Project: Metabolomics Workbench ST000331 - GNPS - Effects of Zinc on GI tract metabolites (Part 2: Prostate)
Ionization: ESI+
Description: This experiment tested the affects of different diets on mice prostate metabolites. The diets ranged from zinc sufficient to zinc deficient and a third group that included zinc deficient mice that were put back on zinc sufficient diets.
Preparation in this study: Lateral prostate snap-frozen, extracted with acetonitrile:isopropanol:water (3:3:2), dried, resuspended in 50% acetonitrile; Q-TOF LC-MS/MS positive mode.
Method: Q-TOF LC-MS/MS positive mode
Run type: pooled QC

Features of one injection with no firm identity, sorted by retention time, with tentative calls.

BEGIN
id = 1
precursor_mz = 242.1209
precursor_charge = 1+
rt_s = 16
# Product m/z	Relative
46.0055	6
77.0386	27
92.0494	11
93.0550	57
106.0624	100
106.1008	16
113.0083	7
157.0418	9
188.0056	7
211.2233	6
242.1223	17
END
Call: Unassigned.

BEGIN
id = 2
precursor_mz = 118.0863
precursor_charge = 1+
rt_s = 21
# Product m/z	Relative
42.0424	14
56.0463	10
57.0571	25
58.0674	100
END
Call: Ion formula probably C5H12NO2+. Some main peaks are unassigned, so the spectrum may be mixed.

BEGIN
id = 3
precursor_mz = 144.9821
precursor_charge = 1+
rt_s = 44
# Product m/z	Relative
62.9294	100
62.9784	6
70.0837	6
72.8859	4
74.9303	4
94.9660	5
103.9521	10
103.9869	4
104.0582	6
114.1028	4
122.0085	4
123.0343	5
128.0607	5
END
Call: Likely inorganic or metal-containing ion. A better scan would help confirm this. Estimated probability 0.78.

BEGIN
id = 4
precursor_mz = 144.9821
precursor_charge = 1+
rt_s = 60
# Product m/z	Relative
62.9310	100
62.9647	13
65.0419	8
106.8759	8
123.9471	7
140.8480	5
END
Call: Likely inorganic or metal-containing ion. Estimated probability 0.65.

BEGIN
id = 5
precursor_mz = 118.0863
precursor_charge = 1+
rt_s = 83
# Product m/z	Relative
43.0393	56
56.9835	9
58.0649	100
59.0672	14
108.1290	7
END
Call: Neutral losses: C2H4O2 to 58.0649.

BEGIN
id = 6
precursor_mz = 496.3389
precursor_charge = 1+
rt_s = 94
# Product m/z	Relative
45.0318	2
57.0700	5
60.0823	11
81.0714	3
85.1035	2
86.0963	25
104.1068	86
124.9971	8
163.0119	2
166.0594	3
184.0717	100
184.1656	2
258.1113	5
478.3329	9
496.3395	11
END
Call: Not annotated.

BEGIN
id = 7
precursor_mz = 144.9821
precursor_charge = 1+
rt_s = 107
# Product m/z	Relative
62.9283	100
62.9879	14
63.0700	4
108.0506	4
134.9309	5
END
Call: Likely inorganic or metal-containing ion. Estimated probability 0.65.

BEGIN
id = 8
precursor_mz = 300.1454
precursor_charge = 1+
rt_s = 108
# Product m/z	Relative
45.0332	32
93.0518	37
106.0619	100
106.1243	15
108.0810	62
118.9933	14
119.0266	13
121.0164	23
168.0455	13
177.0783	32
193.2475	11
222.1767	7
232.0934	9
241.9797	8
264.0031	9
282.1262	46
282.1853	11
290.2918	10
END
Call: Unknown.

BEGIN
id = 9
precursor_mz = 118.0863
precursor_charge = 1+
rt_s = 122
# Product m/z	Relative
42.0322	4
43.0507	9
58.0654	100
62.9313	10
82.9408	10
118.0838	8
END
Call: Ion formula probably C5H12NO2+. Estimated probability 0.66.
Peak assignments: 58.0654 = C3H8N+ (loss of C2H4O2)

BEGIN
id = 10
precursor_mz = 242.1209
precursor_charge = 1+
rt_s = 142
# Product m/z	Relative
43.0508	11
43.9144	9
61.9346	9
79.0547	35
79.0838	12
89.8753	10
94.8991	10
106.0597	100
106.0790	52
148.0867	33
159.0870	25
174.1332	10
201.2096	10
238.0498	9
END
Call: Unassigned.

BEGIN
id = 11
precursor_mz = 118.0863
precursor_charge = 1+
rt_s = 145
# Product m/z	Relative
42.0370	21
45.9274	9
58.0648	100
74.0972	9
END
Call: Ion formula probably C5H12NO2+. Estimated probability 0.88.
Peak assignments: 58.0648 = C3H8N+ (loss of C2H4O2); 74.0972 = C4H12N+ (loss of CO2)

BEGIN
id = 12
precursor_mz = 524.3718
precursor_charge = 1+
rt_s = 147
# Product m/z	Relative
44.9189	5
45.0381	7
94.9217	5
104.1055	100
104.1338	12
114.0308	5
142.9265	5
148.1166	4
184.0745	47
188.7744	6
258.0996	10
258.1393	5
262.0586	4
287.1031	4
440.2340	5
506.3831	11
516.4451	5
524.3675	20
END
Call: Ion formula probably C26H55NO7P+. Some main peaks are unassigned, so the spectrum may be mixed.

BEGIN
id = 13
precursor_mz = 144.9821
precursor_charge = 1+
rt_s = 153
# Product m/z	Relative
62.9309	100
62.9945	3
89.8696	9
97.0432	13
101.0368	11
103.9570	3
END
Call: Likely inorganic or metal-containing ion. Estimated probability 0.80.

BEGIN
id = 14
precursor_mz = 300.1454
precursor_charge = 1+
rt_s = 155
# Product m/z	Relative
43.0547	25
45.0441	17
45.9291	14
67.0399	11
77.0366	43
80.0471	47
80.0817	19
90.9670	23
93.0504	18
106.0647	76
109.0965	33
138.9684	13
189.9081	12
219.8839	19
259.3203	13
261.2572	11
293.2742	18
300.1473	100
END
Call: Unknown.

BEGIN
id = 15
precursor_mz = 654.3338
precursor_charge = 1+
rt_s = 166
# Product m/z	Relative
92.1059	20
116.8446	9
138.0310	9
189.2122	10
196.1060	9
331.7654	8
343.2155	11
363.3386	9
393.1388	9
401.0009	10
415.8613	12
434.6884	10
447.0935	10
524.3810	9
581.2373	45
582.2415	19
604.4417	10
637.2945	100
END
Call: Ion formula probably C33H54NO8P2+. This spectrum alone may not be enough to confirm it.

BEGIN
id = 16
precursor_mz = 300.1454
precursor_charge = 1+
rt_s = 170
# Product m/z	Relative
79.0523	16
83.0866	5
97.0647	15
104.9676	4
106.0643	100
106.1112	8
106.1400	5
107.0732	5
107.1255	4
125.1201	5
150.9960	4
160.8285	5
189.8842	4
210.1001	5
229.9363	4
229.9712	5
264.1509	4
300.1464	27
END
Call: Neutral losses: C8H13NO5 to 97.0647.

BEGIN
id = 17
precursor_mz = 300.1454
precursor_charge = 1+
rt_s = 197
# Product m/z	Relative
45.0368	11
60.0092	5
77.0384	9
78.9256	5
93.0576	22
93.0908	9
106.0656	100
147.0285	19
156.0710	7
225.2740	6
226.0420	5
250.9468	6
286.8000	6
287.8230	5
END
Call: Tentative formulas, best first: C14H22NO6+ (score 0.46, explains 47%).

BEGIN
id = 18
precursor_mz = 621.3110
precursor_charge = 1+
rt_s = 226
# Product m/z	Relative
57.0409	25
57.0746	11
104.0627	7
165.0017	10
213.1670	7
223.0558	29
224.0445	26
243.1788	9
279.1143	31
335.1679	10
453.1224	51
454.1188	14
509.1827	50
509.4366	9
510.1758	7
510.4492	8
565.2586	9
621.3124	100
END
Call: Ion formula probably C33H51O7P2+. A better scan would help confirm this.

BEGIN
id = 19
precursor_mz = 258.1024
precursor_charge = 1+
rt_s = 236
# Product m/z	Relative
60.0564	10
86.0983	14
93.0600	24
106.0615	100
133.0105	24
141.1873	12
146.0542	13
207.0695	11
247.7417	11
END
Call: Not annotated.

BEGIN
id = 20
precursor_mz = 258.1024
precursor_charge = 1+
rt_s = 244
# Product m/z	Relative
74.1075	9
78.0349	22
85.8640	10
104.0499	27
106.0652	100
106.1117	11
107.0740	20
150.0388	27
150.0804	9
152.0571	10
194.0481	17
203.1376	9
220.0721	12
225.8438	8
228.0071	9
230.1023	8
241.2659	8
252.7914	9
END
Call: Not annotated.

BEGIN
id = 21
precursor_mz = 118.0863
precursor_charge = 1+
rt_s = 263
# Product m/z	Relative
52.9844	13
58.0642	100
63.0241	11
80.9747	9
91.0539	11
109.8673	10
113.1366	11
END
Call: Neutral losses: C2H4O2 to 58.0642.

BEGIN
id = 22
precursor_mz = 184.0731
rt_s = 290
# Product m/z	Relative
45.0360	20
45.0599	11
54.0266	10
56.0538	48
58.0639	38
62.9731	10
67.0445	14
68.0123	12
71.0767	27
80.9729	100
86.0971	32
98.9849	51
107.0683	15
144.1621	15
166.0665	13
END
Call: Ion formula probably C5H15NO4P+. Possibly formed in the source.

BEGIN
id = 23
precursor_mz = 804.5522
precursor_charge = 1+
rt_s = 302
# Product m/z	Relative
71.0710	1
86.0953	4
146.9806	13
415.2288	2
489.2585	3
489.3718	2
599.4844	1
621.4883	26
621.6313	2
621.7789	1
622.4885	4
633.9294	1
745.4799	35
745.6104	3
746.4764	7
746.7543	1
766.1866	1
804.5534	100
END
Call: Likely the lipid PC O-36:5;O (C44H80NO8P, [M+Na]+). Estimated probability 0.74.
Peak assignments: 489.2585 = C22H43NaO8P+; 621.4883 = C41H65O4+ (loss of C3H15NNaO4P); 745.4799 = C41H71NaO8P+ (loss of C3H9N); 804.5534 = C44H80NNaO8P+ (precursor)

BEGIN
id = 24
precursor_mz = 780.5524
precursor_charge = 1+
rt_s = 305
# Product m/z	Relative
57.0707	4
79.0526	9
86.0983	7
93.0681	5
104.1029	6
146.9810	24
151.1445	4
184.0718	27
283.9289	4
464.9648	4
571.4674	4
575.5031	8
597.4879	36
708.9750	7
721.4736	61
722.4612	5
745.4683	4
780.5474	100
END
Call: Ion formula probably C42H80NNaO8P+. A better scan would help confirm this.

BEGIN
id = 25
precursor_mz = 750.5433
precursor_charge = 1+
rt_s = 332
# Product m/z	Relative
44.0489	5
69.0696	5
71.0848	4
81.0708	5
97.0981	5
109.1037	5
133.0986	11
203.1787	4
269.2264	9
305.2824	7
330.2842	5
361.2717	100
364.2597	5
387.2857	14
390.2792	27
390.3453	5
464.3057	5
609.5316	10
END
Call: The ion is C43H77NO7P+.
